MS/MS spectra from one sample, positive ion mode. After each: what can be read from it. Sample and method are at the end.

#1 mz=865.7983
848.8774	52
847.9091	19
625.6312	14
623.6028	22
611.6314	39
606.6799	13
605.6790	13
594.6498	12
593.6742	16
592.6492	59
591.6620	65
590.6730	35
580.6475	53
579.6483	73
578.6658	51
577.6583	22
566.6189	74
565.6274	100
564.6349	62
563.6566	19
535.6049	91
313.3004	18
Ion formula probably C53H105N2O6+. Another ion of the same compound would help confirm this. Eluted at 70.9 min.

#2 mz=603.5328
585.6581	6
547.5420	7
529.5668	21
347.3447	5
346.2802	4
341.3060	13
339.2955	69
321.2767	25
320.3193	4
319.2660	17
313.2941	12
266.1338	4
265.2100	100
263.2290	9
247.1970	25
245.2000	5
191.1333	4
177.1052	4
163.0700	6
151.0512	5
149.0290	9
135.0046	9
Ion formula probably C39H71O4+. Eluted at 71.5 min.

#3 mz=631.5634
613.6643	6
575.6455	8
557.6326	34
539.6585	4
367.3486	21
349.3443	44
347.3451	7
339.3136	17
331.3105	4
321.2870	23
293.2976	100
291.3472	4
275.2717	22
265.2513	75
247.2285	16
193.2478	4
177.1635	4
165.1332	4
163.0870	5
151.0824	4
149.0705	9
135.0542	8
Ion formula probably C41H75O4+. A better scan would help confirm this. Eluted at 71.9 min.

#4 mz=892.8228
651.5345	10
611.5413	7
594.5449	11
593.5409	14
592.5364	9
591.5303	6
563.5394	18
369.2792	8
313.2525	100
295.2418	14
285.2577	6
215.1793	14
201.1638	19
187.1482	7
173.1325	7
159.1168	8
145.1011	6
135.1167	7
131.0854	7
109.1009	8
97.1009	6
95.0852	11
Ion formula probably C56H108NO6+. Eluted at 71.6 min.

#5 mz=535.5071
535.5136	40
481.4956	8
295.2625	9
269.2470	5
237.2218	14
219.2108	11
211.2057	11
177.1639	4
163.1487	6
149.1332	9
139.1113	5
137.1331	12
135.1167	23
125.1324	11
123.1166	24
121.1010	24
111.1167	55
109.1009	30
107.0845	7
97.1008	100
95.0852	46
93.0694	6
Ion formula probably C35H67O3+. Confidence 0.58. Eluted at 71.0 min.
Peaks: 535.5136 = precursor; 481.4956 = C32H65O2+ loss of C3H2O; 295.2625 = C19H35O2+; 269.2470 = C17H33O2+; 237.2218 = C16H29O+; 219.2108 = C16H27+; 211.2057 = C14H27O+; 177.1639 = C13H21+; 163.1487 = C12H19+; 149.1332 = C11H17+; 139.1113 = C9H15O+; 137.1331 = C10H17+; 135.1167 = C10H15+; 125.1324 = C9H17+; 123.1166 = C9H15+; 121.1010 = C9H13+; 111.1167 = C8H15+; 109.1009 = C8H13+; 107.0845 = C8H11+; 97.1008 = C7H13+; 95.0852 = C7H11+; 93.0694 = C7H9+

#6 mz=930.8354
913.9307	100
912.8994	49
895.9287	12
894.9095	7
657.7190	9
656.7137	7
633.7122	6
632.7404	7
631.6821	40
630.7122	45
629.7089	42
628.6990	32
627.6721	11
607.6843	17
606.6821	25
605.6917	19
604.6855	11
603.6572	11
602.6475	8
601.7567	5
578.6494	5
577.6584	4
Ion formula C59H110NO6+; adduct and structure open. What was isolated is the M+2 isotope of that ion. Eluted at 71.5 min.

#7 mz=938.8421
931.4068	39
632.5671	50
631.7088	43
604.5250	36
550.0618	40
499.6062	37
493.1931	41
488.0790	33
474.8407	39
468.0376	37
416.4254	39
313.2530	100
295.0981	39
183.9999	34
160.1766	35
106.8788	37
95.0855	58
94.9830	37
Ion formula probably C61H110NO5+. What was isolated is the M+2 isotope of that ion. Eluted at 72.0 min.

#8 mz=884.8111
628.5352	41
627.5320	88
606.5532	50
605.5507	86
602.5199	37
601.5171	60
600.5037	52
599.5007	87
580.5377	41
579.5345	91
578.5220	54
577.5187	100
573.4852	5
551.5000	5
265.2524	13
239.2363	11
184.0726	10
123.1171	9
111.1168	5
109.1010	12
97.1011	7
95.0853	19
Fragments with one fitting formula: 123.1171 C9H15+, 109.1010 C8H13+, 97.1011 C7H13+, 95.0853 C7H11+. Eluted at 71.9 min.

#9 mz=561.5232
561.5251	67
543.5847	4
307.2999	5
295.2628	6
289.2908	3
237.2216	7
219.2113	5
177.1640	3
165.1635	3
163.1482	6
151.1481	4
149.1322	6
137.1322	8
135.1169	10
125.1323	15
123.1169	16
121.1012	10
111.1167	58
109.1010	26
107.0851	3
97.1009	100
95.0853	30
Tentative formulas, best first: C37H69O3+ (score 0.86, explains 95%). If C37H69O3+: assigned ions: 307.2999 C21H39O+, 295.2628 C19H35O2+, 237.2216 C16H29O+, 219.2113 C16H27+, 163.1482 C12H19+, 149.1322 C11H17+, 137.1322 C10H17+, 135.1169 C10H15+, 125.1323 C9H17+, 123.1169 C9H15+, 121.1012 C9H13+, 111.1167 C8H15+, 109.1010 C8H13+, 97.1009 C7H13+, 95.0853 C7H11+. Eluted at 71.7 min.

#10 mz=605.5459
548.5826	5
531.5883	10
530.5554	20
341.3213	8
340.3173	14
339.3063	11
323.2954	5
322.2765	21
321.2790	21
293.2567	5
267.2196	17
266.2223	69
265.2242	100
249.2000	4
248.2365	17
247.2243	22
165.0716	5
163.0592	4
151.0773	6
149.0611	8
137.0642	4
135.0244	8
Ion formula probably C39H73O4+. A better scan would help confirm this. Eluted at 71.2 min.

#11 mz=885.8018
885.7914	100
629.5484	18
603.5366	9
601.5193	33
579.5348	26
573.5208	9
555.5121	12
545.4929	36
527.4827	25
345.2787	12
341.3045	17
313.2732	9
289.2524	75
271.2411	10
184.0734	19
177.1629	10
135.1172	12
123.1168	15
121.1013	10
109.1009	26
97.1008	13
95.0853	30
Fragments with one fitting formula: 135.1172 C10H15+, 123.1168 C9H15+, 121.1013 C9H13+, 109.1009 C8H13+, 97.1008 C7H13+, 95.0853 C7H11+. Eluted at 71.5 min.

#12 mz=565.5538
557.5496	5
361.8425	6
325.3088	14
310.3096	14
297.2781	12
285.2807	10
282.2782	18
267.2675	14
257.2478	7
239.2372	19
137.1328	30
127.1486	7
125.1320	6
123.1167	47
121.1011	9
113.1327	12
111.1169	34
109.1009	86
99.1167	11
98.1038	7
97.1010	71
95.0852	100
Tentative formulas, best first: C37H73O3+ (score 0.83, explains 85%). If right, neutral C37H72O3, [M+H]+. If C37H73O3+: peaks explained: 325.3088 C21H41O2+, 297.2781 C19H37O2+, 267.2675 C18H35O+, 257.2478 C16H33O2+, 239.2372 C16H31O+, 137.1328 C10H17+, 127.1486 C9H19+, 125.1320 C9H17+, 123.1167 C9H15+, 121.1011 C9H13+, 113.1327 C8H17+, 111.1169 C8H15+, 109.1009 C8H13+, 99.1167 C7H15+, 97.1010 C7H13+, 95.0852 C7H11+. Eluted at 72.1 min.

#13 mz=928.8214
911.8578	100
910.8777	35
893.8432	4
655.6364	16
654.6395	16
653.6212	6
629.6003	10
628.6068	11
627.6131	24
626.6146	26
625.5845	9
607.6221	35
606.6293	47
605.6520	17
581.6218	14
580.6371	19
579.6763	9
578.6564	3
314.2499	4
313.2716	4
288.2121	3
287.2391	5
Ion formula probably C59H108NO6+. What was isolated is the M+2 isotope of that ion. Eluted at 71.1 min.

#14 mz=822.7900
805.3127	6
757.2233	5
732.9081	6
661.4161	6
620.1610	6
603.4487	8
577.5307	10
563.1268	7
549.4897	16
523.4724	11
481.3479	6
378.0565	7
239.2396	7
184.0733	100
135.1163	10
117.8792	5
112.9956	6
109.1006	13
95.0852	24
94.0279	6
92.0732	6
Fragments with one fitting formula: 135.1163 C10H15+, 109.1006 C8H13+, 95.0852 C7H11+. Eluted at 72.1 min.

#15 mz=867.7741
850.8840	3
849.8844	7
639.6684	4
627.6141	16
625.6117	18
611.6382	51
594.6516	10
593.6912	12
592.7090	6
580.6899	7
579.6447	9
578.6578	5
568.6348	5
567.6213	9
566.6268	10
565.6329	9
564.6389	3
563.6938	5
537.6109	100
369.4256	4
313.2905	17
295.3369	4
Ion formula probably C57H103O5+. A better scan would help confirm this. Some main peaks are unassigned, so the spectrum may be mixed. Eluted at 71.6 min.

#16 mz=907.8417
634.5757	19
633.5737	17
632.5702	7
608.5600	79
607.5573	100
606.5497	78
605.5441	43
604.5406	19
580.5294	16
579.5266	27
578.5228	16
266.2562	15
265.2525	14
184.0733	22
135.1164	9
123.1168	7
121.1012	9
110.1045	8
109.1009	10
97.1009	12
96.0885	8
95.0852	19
Ion formula C56H111N2O6+; adduct and structure open. Another ion of the same compound would help confirm this. Eluted at 71.8 min.

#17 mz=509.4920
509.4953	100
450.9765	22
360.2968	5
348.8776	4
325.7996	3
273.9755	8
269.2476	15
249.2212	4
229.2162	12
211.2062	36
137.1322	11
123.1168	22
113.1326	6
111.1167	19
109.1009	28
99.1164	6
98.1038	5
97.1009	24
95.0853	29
Tentative formulas, best first: C33H65O3+ (score 0.84, explains 75%). If right, neutral C33H64O3, [M+H]+. If C33H65O3+: assigned ions: 269.2476 C17H33O2+, 249.2212 C17H29O+, 229.2162 C14H29O2+, 211.2062 C14H27O+, 137.1322 C10H17+, 123.1168 C9H15+, 113.1326 C8H17+, 111.1167 C8H15+, 109.1009 C8H13+, 99.1164 C7H15+, 97.1009 C7H13+, 95.0853 C7H11+. Eluted at 71.0 min.

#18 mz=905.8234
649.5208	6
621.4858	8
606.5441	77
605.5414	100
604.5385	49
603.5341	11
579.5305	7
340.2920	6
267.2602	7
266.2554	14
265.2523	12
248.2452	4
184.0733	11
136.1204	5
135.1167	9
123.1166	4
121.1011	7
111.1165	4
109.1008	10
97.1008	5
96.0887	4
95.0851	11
Fragments with one fitting formula: 135.1167 C10H15+, 121.1011 C9H13+, 109.1008 C8H13+, 95.0851 C7H11+. Eluted at 71.2 min.

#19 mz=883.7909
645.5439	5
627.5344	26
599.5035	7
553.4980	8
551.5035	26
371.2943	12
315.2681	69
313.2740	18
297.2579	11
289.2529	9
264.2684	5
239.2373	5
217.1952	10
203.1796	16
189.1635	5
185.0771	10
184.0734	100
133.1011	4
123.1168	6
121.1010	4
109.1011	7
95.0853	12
Fragments with one fitting formula: 123.1168 C9H15+, 109.1011 C8H13+, 95.0853 C7H11+. Eluted at 70.9 min.

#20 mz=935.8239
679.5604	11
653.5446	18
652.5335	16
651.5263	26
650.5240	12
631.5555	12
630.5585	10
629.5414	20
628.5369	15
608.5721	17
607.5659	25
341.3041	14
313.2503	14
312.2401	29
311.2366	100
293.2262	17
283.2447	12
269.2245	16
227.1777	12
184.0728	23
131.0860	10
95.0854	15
Ion formula probably C61H108NO5+. Eluted at 71.6 min.

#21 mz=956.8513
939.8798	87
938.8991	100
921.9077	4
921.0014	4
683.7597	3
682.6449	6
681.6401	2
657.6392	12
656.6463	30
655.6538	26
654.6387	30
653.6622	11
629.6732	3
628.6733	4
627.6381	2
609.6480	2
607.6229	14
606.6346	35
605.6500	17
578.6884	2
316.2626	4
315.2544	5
Ion formula probably C61H112NO6+. What was isolated is the M+2 isotope of that ion. Eluted at 71.6 min.

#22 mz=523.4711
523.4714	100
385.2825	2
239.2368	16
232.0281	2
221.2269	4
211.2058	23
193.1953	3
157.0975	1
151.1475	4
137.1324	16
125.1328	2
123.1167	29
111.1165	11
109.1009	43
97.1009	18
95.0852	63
Ion formula probably C33H63O4+. Eluted at 71.7 min.
Peaks: 523.4714 = precursor; 239.2368 = C16H31O+; 221.2269 = C16H29+; 211.2058 = C14H27O+; 193.1953 = C14H25+; 151.1475 = C11H19+; 137.1324 = C10H17+; 123.1167 = C9H15+; 111.1165 = C8H15+; 109.1009 = C8H13+; 97.1009 = C7H13+; 95.0852 = C7H11+

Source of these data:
Species: Homo sapiens
Mass spectrometer: LTQ Orbitrap Velos
Run details: time: 24 hours; method: lipidomics, positive mode; treatment: icMERS-CoV infection; material: Calu-3 2B4 cells
Title: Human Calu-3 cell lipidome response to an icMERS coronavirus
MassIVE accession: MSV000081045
